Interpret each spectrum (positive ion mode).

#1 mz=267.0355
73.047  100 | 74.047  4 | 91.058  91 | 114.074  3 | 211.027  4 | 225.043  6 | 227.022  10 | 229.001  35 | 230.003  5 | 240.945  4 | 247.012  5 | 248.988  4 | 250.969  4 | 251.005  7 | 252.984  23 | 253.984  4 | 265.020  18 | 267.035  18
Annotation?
Likely metal adduct ion. A better scan would help confirm this. Retention 0.0 min.

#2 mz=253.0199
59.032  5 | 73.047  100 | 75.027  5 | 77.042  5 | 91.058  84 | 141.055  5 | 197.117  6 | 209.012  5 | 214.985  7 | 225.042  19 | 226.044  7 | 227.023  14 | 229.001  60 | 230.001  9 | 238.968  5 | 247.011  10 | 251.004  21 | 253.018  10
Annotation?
Probably not a sample metabolite as such: iron adduct ion, FeC7H17O4S+. Retention 0.1 min.

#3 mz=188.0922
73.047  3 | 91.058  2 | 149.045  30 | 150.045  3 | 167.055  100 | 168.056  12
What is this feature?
Likely siloxane background ion. Retention 0.1 min.

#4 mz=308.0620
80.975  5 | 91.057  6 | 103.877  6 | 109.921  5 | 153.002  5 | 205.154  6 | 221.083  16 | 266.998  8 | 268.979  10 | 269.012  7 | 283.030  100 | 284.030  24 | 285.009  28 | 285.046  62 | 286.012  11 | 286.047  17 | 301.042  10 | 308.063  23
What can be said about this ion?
Likely metal adduct ion. Retention 0.1 min.

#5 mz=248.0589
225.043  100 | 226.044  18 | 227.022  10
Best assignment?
Likely siloxane background ion. Retention 0.1 min.

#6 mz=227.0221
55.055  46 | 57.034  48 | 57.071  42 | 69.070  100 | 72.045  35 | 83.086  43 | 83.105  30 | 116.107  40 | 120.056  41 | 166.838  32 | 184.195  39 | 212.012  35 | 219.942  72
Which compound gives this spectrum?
Likely siloxane background ion. A better scan would help confirm this. Retention 0.1 min.

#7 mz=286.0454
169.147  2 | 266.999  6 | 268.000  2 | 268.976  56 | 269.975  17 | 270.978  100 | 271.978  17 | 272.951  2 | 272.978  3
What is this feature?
Likely inorganic or metal-containing ion. Retention 0.1 min.

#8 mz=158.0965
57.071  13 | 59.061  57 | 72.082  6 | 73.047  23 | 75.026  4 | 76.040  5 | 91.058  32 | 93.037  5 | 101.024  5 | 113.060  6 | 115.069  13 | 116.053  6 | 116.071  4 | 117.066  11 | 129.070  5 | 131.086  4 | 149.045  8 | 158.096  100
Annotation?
Ion formula C11H12N+; adduct and structure open. May be an in-source fragment. Some main peaks are unassigned, so the spectrum may be mixed. Retention 0.1 min.

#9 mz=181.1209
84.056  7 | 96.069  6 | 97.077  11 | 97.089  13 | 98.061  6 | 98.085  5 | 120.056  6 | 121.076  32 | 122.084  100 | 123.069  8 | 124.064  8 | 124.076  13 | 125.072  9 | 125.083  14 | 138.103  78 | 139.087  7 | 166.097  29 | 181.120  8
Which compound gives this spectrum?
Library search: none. No formula scored well. Low-mass fragments fit 166.097 C8H12N3O+, 139.087 C7H11N2O+, 138.103 C7H12N3+, 125.083 C5H9N4+, 125.072 C6H9N2O+, 124.076 C7H10NO+, 121.076 C7H9N2+, 120.056 C6H6N3+. Retention 0.1 min.

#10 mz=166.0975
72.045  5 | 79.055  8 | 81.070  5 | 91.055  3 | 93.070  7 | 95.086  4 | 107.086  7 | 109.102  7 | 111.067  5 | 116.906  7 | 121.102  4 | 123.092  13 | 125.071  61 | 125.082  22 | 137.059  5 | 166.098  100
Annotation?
Ion formula probably C8H12N3O+. Retention 0.1 min.
Annotated peaks: 72.045 = C3H6NO+ loss of C5H6N2; 79.055 = C6H7+ loss of C2H5N3O; 81.070 = C6H9+ loss of C2H3N3O; 91.055 = C7H7+ loss of CH5N3O; 93.070 = C7H9+ loss of CH3N3O; 95.086 = C7H11+ loss of CHN3O; 123.092 = C7H11N2+ loss of HNCO; 125.071 = C6H9N2O+ loss of C2H3N; 166.098 = C8H12N3O+ (precursor)

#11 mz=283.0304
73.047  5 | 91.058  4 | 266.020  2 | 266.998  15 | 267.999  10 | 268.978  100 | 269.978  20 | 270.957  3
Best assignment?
Likely inorganic or metal-containing ion. Retention 0.1 min.

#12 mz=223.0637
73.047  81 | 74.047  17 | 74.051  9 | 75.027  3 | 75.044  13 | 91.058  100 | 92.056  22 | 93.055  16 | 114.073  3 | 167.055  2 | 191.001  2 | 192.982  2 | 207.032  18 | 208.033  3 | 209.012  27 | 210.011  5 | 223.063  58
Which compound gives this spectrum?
Likely siloxane background ion. A better scan would help confirm this. Retention 0.1 min.

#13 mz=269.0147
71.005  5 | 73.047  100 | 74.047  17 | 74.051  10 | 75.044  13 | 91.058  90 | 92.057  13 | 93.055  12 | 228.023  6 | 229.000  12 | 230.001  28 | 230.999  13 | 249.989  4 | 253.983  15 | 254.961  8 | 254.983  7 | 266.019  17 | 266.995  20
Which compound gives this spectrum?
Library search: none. No formula scored well. Retention 0.1 min.

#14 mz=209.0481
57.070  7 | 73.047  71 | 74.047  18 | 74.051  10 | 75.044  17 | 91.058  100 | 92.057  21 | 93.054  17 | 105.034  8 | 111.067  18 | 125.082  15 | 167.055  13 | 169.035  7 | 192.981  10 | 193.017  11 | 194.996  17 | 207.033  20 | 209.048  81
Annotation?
Likely metal adduct ion. Retention 0.2 min.

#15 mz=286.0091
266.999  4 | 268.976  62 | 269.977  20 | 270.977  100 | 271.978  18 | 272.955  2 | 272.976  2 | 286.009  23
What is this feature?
Likely inorganic or metal-containing ion. Retention 0.2 min.

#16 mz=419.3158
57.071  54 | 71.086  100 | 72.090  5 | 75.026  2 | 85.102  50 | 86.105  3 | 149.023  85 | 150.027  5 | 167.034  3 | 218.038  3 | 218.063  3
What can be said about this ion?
Likely formula C26H42O4 ([M+H]+, ion C26H43O4+). Class: Benzene and substituted derivatives. Retention 0.2 min.
Annotated peaks: 57.071 = C4H9+; 71.086 = C5H11+; 85.102 = C6H13+; 149.023 = C8H5O3+
Possible structures for C26H42O4 [M+H]+ (probability): 30% Diisononyl phthalate, CC(C)CCCCCCOC(=O)c1ccccc1C(=O)OCCCCCCC(C)C; 5% Bis(3,5,5-trimethylhexyl) phthalate, CC(CCOC(=O)c1ccccc1C(=O)OCCC(C)CC(C)(C)C)CC(C)(C)C; 3% bis(2,4-dimethylheptyl) benzene-1,2-dicarboxylate, CCCC(C)CC(C)COC(=O)c1ccccc1C(=O)OCC(C)CC(C)CCC; 62% something else

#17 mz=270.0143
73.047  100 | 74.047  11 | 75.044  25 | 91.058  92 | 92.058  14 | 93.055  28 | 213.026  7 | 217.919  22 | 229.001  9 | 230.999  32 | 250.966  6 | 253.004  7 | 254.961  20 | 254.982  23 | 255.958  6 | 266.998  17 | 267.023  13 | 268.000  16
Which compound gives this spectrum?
Likely siloxane background ion. A better scan would help confirm this. Retention 0.3 min.

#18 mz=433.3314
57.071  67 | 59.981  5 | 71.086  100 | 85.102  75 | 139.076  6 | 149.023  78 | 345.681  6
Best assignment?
Likely formula C27H44O4 ([M+H]+, ion C27H45O4+). Class: Benzene and substituted derivatives. Retention 0.3 min.
Annotated peaks: 57.071 = C4H9+; 71.086 = C5H11+; 85.102 = C6H13+; 139.076 = C8H11O2+; 149.023 = C8H5O3+
Possible structures for C27H44O4 [M+H]+ (probability): 14% CC(C)CCCCCCCOC(=O)c1ccccc1C(=O)OCCCCCCC(C)C; 9% 2-O-decyl 1-O-nonyl benzene-1,2-dicarboxylate, CCCCCCCCCCOC(=O)c1ccccc1C(=O)OCCCCCCCCC; 77% something else

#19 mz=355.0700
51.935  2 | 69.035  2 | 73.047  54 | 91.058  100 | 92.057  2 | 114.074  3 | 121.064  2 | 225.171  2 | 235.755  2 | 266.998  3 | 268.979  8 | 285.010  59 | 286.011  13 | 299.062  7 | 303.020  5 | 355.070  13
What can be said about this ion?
Likely siloxane background ion. Retention 0.3 min.

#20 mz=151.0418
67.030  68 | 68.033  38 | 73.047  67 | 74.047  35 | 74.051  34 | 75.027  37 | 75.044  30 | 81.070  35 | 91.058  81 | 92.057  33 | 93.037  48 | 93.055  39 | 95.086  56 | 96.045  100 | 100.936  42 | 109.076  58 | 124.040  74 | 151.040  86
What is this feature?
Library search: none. No formula scored well. Low-mass fragments fit 93.055 C3H9O3+, 75.044 C3H7O2+. Retention 0.3 min.

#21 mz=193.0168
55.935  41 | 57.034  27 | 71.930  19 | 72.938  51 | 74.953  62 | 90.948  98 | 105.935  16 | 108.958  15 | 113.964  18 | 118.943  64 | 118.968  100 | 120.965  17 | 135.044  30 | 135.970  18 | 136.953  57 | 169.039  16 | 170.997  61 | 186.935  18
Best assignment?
Likely inorganic or metal-containing ion. Retention 0.3 min.

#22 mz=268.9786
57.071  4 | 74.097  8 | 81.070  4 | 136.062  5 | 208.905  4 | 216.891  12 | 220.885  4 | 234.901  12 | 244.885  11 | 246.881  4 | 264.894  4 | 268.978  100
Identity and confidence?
Likely inorganic or metal-containing ion. Retention 0.3 min.

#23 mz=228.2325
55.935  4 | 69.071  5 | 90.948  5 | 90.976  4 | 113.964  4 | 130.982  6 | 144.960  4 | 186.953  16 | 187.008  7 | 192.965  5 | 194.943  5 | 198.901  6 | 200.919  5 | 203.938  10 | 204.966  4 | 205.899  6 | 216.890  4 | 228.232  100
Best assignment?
Ion formula probably C14H30NO+. A better scan would help confirm this. Retention 0.3 min.

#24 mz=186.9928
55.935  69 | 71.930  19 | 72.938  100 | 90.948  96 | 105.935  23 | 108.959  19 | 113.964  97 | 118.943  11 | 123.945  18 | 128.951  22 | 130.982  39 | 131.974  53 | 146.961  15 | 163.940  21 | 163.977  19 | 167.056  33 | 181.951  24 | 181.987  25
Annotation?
Likely inorganic or metal-containing ion. Retention 0.3 min.

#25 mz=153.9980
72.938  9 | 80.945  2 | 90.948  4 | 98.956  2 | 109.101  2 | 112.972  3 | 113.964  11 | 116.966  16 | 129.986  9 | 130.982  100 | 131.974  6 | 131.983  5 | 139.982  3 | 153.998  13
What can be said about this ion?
Likely inorganic or metal-containing ion. Retention 0.3 min.

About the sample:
Acquired on: Q Exactive HF
Study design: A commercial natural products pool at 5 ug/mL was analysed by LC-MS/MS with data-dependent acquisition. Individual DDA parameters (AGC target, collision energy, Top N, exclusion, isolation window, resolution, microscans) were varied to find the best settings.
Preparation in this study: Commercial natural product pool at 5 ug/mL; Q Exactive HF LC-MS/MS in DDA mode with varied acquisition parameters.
Sample: method: DDA, isolation window setting 3; dose: 5 ug/mL; material: commercial natural products pool
Project: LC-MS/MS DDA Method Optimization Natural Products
